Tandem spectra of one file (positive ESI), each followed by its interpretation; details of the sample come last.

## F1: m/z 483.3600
95.088 / 42, 99.027 / 43 (C5H7S+), 116.054 / 48, 172.078 / 131 (C8H14NOS+)
173.080 / 40, 183.039 / 52, 266.283 / 200 (C18H36N+), 267.286 / 72
281.223 / 42 (C16H29N2O2+), 290.283 / 52 (C20H36N+), 307.237 / 93 (C18H31N2O2+), 324.270 / 999 (C20H38NS+)
325.271 / 185, 334.348 / 66 (C23H44N+), 380.348 / 160, 437.354 / 69 (C26H49N2OS+)
466.342 / 43, 483.359 / 290 (precursor)
Interpretation: C27H51N2O3S+; most likely C27H50N2O3S as [M+H]+. No structure assigned. Likely class: Carboxylic acids and derivatives. Confidence 0.89. Retention time: 8.8 min.

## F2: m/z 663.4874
124.088 / 20, 134.018 / 14, 136.073 / 16 (C6H11NNaO+), 145.057 / 18 (C3H10N2NaO3+)
312.282 / 15, 334.228 / 49, 355.993 / 14, 358.022 / 15
421.263 / 145 (C21H38N2NaO5+), 435.276 / 56, 540.001 / 21, 558.448 / 74
576.402 / 15, 576.453 / 197, 577.462 / 59, 578.472 / 23
622.019 / 29, 645.480 / 45 (C36H66N2NaO6+), 646.472 / 16, 661.471 / 17
661.695 / 15, 663.487 / 999 (precursor)
Interpretation: C36H68N2NaO7+; most likely C36H68N2O7 as [M+Na]+. No structure assigned. Likely class: Carboxylic acids and derivatives. A better scan would help confirm this. Confidence 0.88. Retention time: 9.8 min.
Structure candidates for C36H68N2O7 [M+Na]+, most likely first: CC(C)CCCCCCCCCCCC(=O)OC(CCCCCCCCCCC(C)C)CC(=O)NCC(=O)NC(CO)C(=O)O: 0.25; NAGlySer 15:0/16:0, CCCCCCCCCCCCCCC(=O)OC(CCCCCCCC)CCCCCCC(=O)NCC(=O)NC(CO)C(=O)O: 0.12; Topostin D (D640), CCCCCCCCCCCCCC(CC(=O)NCC(=O)NC(CO)C(=O)O)OC(=O)CCCCCCCCCCCC(C)C: 0.09; other: 0.54

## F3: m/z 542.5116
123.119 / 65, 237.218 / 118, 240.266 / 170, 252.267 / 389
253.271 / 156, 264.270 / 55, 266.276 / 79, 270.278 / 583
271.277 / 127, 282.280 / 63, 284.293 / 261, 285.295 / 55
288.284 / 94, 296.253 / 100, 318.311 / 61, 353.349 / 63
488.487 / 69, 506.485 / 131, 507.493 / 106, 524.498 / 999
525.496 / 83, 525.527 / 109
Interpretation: The ion is C33H68NO4+. A better scan would help confirm this. Retention time: 9.8 min.

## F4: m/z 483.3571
81.071 / 70 (C6H9+), 95.098 / 74, 97.012 / 86, 104.019 / 80
140.103 / 150, 149.137 / 86, 172.079 / 136 (C8H14NOS+), 183.045 / 104
190.088 / 78 (C8H16NO2S+), 208.927 / 72, 266.284 / 318 (C18H36N+), 267.276 / 70
275.247 / 71 (C18H31N2+), 281.224 / 135 (C16H29N2O2+), 307.240 / 119 (C15H35N2O2S+), 324.271 / 999 (C20H38NS+)
325.274 / 165, 336.241 / 78, 341.300 / 175, 380.350 / 170 (C24H46NO2+)
388.270 / 70, 483.358 / 397 (precursor)
Interpretation: Tentative composition C27H51N2O3S+. A better scan would help confirm this. Confidence 0.72. Retention time: 8.7 min.

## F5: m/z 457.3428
79.056 / 89, 95.076 / 86, 116.049 / 67 (C8H6N+), 117.090 / 65 (C6H13O2+)
120.080 / 478 (C8H10N+), 128.071 / 66 (C6H10NO2+), 131.048 / 65 (C9H7O+), 131.950 / 67
140.106 / 97 (C8H14NO+), 178.162 / 75, 193.988 / 69, 208.143 / 81
240.263 / 216, 241.269 / 89, 245.192 / 66, 268.946 / 65
281.225 / 83 (C21H29+), 298.253 / 999 (C21H32N+), 299.250 / 131, 327.251 / 85
454.382 / 103, 457.343 / 262 (precursor)
Interpretation: Tentative composition C28H45N2O3+. A better scan would help confirm this. Confidence 0.78. Retention time: 8.8 min.

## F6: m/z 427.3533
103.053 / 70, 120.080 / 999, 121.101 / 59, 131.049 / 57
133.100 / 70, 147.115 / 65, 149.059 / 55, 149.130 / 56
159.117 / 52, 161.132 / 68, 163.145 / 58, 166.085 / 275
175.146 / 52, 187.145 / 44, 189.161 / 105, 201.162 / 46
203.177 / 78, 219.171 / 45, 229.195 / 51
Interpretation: Ranked ion formulas (unconfirmed): C24H47N2O4+ (71% of fragment height). The first would be C24H46N2O4 as [M+H]+. If C24H47N2O4+: assigned ions: 229.195 C17H25+, 203.177 C15H23+, 201.162 C15H21+, 166.085 C9H12NO2+, 161.132 C12H17+, 159.117 C12H15+, 149.059 C9H9O2+, 133.100 C10H13+, 131.049 C9H7O+, 121.101 C9H13+, 120.080 C8H10N+, 103.053 C8H7+. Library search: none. Retention time: 8.3 min.

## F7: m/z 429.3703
137.093 / 51, 149.095 / 193 (C10H13O+), 163.110 / 193 (C11H15O+), 164.114 / 52
165.090 / 999 (C10H13O2+), 166.095 / 200, 173.092 / 69, 173.130 / 51
177.089 / 203, 179.105 / 135 (C11H15O2+), 189.124 / 49, 191.105 / 256 (C12H15O2+)
192.108 / 76, 201.128 / 55 (C14H17O+), 203.105 / 72 (C13H15O2+), 205.120 / 103
206.120 / 75, 219.139 / 121 (C14H19O2+), 233.154 / 91 (C15H21O2+), 247.162 / 90
248.171 / 55, 429.367 / 211 (precursor)
Interpretation: Tentative composition C29H49O2+. Confidence 0.54. Retention time: 9.7 min.
Structure candidates for C29H48O2 [M+H]+, most likely first: Cc1c(C)c2c(c(C)c1O)C=CC(C)(CCCC(C)CCCC(C)CCCC(C)C)O2: 0.30; C=C(C)C(CCC(C)CCCC(C)C)CCC1(C)CCc2c(C)c(O)c(C)c(C)c2O1: 0.04; other: 0.66

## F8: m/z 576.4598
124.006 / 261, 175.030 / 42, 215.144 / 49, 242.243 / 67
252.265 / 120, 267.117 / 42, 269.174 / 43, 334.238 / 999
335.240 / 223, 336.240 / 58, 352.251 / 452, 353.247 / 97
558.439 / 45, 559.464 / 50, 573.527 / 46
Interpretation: Tentative composition C35H62NO5+. Retention time: 8.6 min.

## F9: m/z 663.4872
128.032 / 19 (C3H7NNaO3+), 264.263 / 14, 284.811 / 15, 334.234 / 26 (C18H33NNaO3+)
359.268 / 10, 403.256 / 20 (C21H36N2NaO4+), 420.192 / 11, 421.264 / 159 (C21H38N2NaO5+)
422.268 / 32, 423.267 / 10, 435.276 / 14, 486.447 / 9 (C29H60NO4+)
530.449 / 13 (C32H61NNaO3+), 558.449 / 20, 559.450 / 13, 576.453 / 126
577.454 / 41, 578.470 / 10 (C33H65NNaO5+), 645.482 / 68 (C36H66N2NaO6+), 646.489 / 17 (C36H67N2NaO6+•)
647.502 / 11, 663.490 / 999 (precursor)
Interpretation: [M+Na]+ of C36H68N2O7; a weak lead is Topostin D (D640), CCCCCCCCCCCCCC(CC(=O)NCC(=O)NC(CO)C(=O)O)OC(=O)CCCCCCCCCCCC(C)C or something close to it. Likely class: Carboxylic acids and derivatives. Confidence 0.52. Retention time: 9.8 min.
Structure candidates for C36H68N2O7 [M+Na]+, most likely first: CC(C)CCCCCCCCCCCC(=O)OC(CCCCCCCCCCC(C)C)CC(=O)NCC(=O)NC(CO)C(=O)O: 0.30; Topostin D (D640), CCCCCCCCCCCCCC(CC(=O)NCC(=O)NC(CO)C(=O)O)OC(=O)CCCCCCCCCCCC(C)C: 0.11; NAGlySer 15:0/16:0, CCCCCCCCCCCCCCC(=O)OC(CCCCCCCC)CCCCCCC(=O)NCC(=O)NC(CO)C(=O)O: 0.04; CC(C)CCCCCCCCCCCC(CC(=O)NCC(=O)NC(CO)C(=O)O)OC(=O)CCCCCCCCCCC(C)C (in silico): 0.03; other: 0.52

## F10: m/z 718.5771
184.072 / 49, 254.248 / 87 (C16H32NO+), 264.262 / 56, 265.254 / 46
266.282 / 135 (C18H36N+), 282.279 / 80 (C18H36NO+), 284.293 / 344 (C18H38NO+), 285.299 / 45
300.286 / 61, 302.305 / 65 (C18H40NO2+), 520.504 / 222 (C34H66NO2+), 521.509 / 87
536.500 / 55 (C34H66NO3+), 538.516 / 999 (C34H68NO3+), 539.517 / 341, 540.521 / 79
556.527 / 432 (C34H70NO4+), 557.532 / 188
Interpretation: Likely the lipid HexCer 34:0;O3 (C40H79NO9, [M+H]+). Confidence 0.75. Retention time: 9.3 min.

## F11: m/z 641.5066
95.084 / 43 (C7H11+), 106.049 / 90 (C3H8NO3+), 145.060 / 490 (C5H9N2O3+), 163.069 / 94
219.210 / 73 (C16H27+), 233.224 / 87 (C17H29+), 237.220 / 999 (C16H29O+), 238.222 / 202
266.246 / 523 (C17H32NO+), 267.249 / 148, 280.261 / 91 (C18H34NO+), 294.242 / 471 (C18H32NO2+)
295.244 / 129, 308.255 / 50 (C19H34NO2+), 309.258 / 41 (C23H33+), 312.252 / 225 (C18H34NO3+)
313.255 / 75, 381.272 / 328 (C21H37N2O4+), 382.281 / 67, 399.282 / 252 (C21H39N2O5+)
400.285 / 64, 623.478 / 53
Interpretation: C36H69N2O7+; most likely C36H68N2O7 as [M+H]+. No structure assigned. Likely class: Carboxylic acids and derivatives. Confidence 0.98. Retention time: 9.8 min.
Structure candidates for C36H68N2O7 [M+H]+, most likely first: CC(C)CCCCCCCCCCCC(=O)OC(CCCCCCCCCCC(C)C)CC(=O)NCC(=O)NC(CO)C(=O)O: 0.09; Topostin D (D640), CCCCCCCCCCCCCC(CC(=O)NCC(=O)NC(CO)C(=O)O)OC(=O)CCCCCCCCCCCC(C)C: 0.09; NAGlySer 15:0/16:0, CCCCCCCCCCCCCCC(=O)OC(CCCCCCCC)CCCCCCC(=O)NCC(=O)NC(CO)C(=O)O: 0.05; other: 0.77

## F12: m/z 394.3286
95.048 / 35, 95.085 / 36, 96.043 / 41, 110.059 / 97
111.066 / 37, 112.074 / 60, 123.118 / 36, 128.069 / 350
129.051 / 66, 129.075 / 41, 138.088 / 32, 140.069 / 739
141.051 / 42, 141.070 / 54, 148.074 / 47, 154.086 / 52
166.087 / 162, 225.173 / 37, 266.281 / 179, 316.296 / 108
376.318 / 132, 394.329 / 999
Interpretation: The ion is C24H44NO3+. Retention time: 8.5 min.

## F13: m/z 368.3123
96.044 / 63 (C5H6NO+), 98.066 / 49, 110.060 / 76 (C6H8NO+), 122.058 / 109
126.052 / 73, 128.072 / 191, 140.070 / 999 (C7H10NO2+), 141.047 / 51
141.074 / 91, 142.082 / 44, 149.079 / 49, 154.086 / 50 (C8H12NO2+)
160.978 / 55, 168.100 / 71 (C9H14NO2+), 185.992 / 63, 240.265 / 213
290.288 / 105, 307.192 / 47, 310.146 / 45, 332.294 / 56 (C22H38NO+)
350.306 / 190 (C22H40NO2+), 368.312 / 706 (precursor)
Interpretation: Tentative composition C22H42NO3+. A better scan would help confirm this. Confidence 0.74. Retention time: 8.4 min.
Structure candidates for C22H41NO3 [M+H]+, most likely first: 3-O-acetylspectaline, CC(=O)CCCCCCCCCCCCC1CCC(OC(C)=O)C(C)N1: 0.10; other: 0.90

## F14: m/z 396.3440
86.096 / 668 (C5H12N+), 93.072 / 74, 95.085 / 101 (C7H11+), 97.102 / 92 (C7H13+)
107.088 / 45, 109.100 / 125 (C8H13+), 121.101 / 209 (C9H13+), 123.119 / 40
132.100 / 999 (C6H14NO2+), 133.105 / 80, 135.117 / 95 (C10H15+), 149.128 / 66
Interpretation: A weak lead: FA 18:1 amide of leucine, C24H45NO3, [M+H]+. Confidence 0.51. Retention time: 8.3 min.

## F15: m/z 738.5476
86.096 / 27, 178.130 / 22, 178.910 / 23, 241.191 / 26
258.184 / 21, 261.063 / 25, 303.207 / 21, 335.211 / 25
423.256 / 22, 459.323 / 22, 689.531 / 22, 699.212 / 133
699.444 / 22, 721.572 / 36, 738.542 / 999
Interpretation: Tentative composition C42H77NO7P+. A better scan would help confirm this. Retention time: 9.5 min.

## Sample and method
Species: Mus musculus
Acquired on: impact
Sample: health: healthy; method: C18 RP-UHPLC, Bruker Maxis Impact, positive ESI; material: caecum tissue; extract: methanol-water (1:1)
Study: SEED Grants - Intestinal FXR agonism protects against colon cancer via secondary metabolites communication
Tags: SEED Grants, Mouse, GNPS, Metabolomics
